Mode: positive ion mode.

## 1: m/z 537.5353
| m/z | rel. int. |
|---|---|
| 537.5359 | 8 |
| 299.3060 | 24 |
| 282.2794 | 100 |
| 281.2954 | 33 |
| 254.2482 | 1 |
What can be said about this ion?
[M+H]+ of C34H68N2O2; probably N-[2-(hexadecanoylamino)ethyl]hexadecanamide, CCCCCCCCCCCCCCCC(=O)NCCNC(=O)CCCCCCCCCCCCCCC or a near isomer. Likely class: Fatty Acyls. Elutes at 11.2 min.
Assigned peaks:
m/z 537.5359 precursor
m/z 299.3060 C18H39N2O+
m/z 282.2794 C18H36NO+
m/z 281.2954 C18H37N2+
Ranked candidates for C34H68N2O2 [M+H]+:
N-[2-(hexadecanoylamino)ethyl]hexadecanamide, CCCCCCCCCCCCCCCC(=O)NCCNC(=O)CCCCCCCCCCCCCCC, p=0.73
2-hexyl-N-[2-(2-hexyldecanoylamino)ethyl]decanamide, CCCCCCCCC(CCCCCC)C(=O)NCCNC(=O)C(CCCCCC)CCCCCCCC, p=0.04
something else, p=0.23

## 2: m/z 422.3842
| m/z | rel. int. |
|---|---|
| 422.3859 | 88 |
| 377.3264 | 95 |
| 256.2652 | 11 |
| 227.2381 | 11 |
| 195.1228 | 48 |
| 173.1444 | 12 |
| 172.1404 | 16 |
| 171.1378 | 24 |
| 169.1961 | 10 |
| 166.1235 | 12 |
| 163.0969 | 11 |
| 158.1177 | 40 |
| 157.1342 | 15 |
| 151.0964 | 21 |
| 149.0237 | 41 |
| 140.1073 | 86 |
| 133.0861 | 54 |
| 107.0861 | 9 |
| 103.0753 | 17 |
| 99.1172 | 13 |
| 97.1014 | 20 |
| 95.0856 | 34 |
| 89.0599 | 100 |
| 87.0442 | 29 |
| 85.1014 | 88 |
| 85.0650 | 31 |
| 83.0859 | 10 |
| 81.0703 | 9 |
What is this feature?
Best ion formula, uncertain: C23H52NO5+. Elutes at 11.2 min.
Assigned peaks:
m/z 422.3859 precursor
m/z 377.3264 C21H45O5+ (C2H7N lost)
m/z 227.2381 C15H31O+
m/z 195.1228 C8H19O5+
m/z 171.1378 C10H19O2+
m/z 169.1961 C12H25+
m/z 166.1235 C10H16NO+
m/z 163.0969 C7H15O4+
m/z 158.1177 C8H16NO2+
m/z 151.0964 C6H15O4+
m/z 107.0861 C8H11+
m/z 103.0753 C5H11O2+
m/z 99.1172 C7H15+
m/z 97.1014 C7H13+
m/z 95.0856 C7H11+
m/z 87.0442 C4H7O2+
m/z 85.1014 C6H13+
m/z 85.0650 C5H9O+
m/z 83.0859 C6H11+
m/z 81.0703 C6H9+

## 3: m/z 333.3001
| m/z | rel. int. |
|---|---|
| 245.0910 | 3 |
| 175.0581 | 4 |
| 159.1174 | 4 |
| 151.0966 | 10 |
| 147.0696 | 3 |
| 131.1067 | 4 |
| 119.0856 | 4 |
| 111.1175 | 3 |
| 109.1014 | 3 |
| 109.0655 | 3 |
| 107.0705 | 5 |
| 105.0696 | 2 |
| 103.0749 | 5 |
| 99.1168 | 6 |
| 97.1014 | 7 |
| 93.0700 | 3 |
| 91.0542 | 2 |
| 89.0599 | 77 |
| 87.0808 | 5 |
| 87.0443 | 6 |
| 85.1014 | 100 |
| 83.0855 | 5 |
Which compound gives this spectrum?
Tentatively 2-[2-(2-tridecoxyethoxy)ethoxy]ethanol, CCCCCCCCCCCCCOCCOCCOCCO or a related isomer (C19H40O4, [M+H]+). Likely class: Organooxygen compounds. Elutes at 11.3 min.
Assigned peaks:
m/z 151.0966 C6H15O4+
m/z 107.0705 C4H11O3+
m/z 103.0749 C5H11O2+
m/z 99.1168 C7H15+
m/z 97.1014 C7H13+
m/z 87.0808 C5H11O+
m/z 87.0443 C4H7O2+
m/z 85.1014 C6H13+
m/z 83.0855 C6H11+

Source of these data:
Source given for the study: environmental samples
MS platform: Q Exactive
Study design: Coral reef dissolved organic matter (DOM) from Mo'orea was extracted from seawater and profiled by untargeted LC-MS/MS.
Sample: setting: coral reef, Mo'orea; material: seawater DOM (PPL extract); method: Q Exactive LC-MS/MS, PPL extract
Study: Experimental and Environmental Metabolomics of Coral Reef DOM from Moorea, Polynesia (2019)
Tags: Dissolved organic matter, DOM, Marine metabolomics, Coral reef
